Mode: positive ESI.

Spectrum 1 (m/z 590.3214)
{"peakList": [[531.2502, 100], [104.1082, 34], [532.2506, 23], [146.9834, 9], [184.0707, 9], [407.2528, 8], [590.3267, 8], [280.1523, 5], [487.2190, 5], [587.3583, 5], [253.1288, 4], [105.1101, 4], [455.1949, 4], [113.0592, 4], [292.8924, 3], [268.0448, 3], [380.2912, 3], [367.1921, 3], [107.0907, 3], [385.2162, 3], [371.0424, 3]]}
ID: Tentative composition C30H50NNaO7P+. A better scan would help confirm this. Observed at 379 s.

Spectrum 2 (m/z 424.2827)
{"peakList": [[252.2681, 100, "C17H34N+"], [270.2784, 22, "C17H36NO+"], [253.2709, 21], [155.0121, 4], [424.2863, 4, "C20H43NO6P+ (precursor)"], [98.9857, 4]]}
ID: Likely the lipid LPE O-15:1 (C20H42NO6P, [M+H]+). Observed at 379 s.

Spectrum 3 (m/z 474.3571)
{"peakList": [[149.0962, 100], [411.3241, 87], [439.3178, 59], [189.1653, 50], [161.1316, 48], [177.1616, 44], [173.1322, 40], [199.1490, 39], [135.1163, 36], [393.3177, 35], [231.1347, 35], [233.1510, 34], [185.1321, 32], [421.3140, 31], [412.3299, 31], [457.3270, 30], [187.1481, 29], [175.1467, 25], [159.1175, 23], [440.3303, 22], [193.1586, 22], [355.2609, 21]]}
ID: The ion is C29H48NO4+. A better scan would help confirm this. Observed at 382 s.

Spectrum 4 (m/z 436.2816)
{"peakList": [[264.2679, 100, "C18H34N+"], [282.2804, 35], [265.2690, 32], [161.1306, 22], [383.2981, 15], [418.2708, 15, "C21H41NO5P+ loss of H2O"], [203.1770, 14], [211.1488, 13], [227.1792, 13, "C17H23+"], [362.2418, 11], [213.1648, 9], [266.2830, 9, "C18H36N+"], [231.1320, 8], [314.8560, 8], [121.1005, 8, "C9H13+"], [145.0979, 8], [119.0846, 8, "C9H11+"], [289.1797, 8, "C18H25O3+"], [417.2525, 8], [219.1333, 8], [173.1331, 7], [109.1000, 7, "C8H13+"]]}
ID: A weak lead: CerP 21:1;O2, C21H42NO6P, [M+H]+. Observed at 372 s.

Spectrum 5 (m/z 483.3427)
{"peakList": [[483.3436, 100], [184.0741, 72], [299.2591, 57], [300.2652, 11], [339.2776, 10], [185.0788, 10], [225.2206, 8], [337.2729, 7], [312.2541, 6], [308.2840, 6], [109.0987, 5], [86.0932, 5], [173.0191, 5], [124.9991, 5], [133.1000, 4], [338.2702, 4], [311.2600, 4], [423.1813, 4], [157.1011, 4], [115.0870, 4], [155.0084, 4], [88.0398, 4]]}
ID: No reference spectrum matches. No formula scored well. Small ions: 157.1011 C12H13+, 115.0870 C5H11N2O+. Observed at 368 s.

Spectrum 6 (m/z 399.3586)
{"peakList": [[296.2946, 100, "C19H38NO+"], [297.2993, 13]]}
ID: Likely pendecamaine, CCCCCCCCCCCCCCCC(=O)NCCC[N+](C)(C)CC(=O)[O-] or a close isomer (C23H46N2O3, [M+H]+). Class: Carboxylic acids and derivatives. Observed at 389 s.
Structure candidates for C23H46N2O3 [M+H]+, most likely first: pendecamaine, CCCCCCCCCCCCCCCC(=O)NCCC[N+](C)(C)CC(=O)[O-]: 0.80 | other: 0.20

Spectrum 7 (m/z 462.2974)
{"peakList": [[290.2835, 100, "C20H36N+"], [308.2920, 53], [291.2854, 21], [309.2930, 13], [462.2957, 13, "C23H45NO6P+ (precursor)"], [201.1608, 8], [105.0699, 7, "C8H9+"], [388.2629, 6], [95.0847, 6, "C7H11+"], [444.2799, 6], [98.9875, 6], [231.1757, 6], [180.1772, 6], [121.1034, 6], [365.2813, 6, "C19H42O4P+ loss of C4H3NO2"], [147.1169, 5, "C11H15+"], [133.1052, 5], [135.1150, 4], [159.1176, 4], [423.3217, 4], [155.0063, 4], [93.0745, 4]]}
ID: Tentative composition C23H45NO6P+. A better scan would help confirm this. Observed at 384 s.

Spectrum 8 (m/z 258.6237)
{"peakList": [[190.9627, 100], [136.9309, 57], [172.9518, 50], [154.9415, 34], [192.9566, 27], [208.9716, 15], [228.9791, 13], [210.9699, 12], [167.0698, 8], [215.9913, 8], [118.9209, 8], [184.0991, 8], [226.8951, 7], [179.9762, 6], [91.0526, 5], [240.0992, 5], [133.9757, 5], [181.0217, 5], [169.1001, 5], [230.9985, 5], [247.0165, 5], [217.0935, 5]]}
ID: Reads as inorganic or metal-containing ion. Observed at 368 s.

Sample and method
Organism: Mus musculus
Mass spectrometer: impact
Study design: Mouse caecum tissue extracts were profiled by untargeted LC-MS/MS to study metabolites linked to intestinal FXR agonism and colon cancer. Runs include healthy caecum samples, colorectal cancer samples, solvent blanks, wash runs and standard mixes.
Extract: methanol-water (1:1)
Method: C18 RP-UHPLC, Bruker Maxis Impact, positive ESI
Health: healthy
Material: caecum tissue
Project: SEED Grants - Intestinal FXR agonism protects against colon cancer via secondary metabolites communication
Keywords: SEED Grants, Mouse, GNPS, Metabolomics
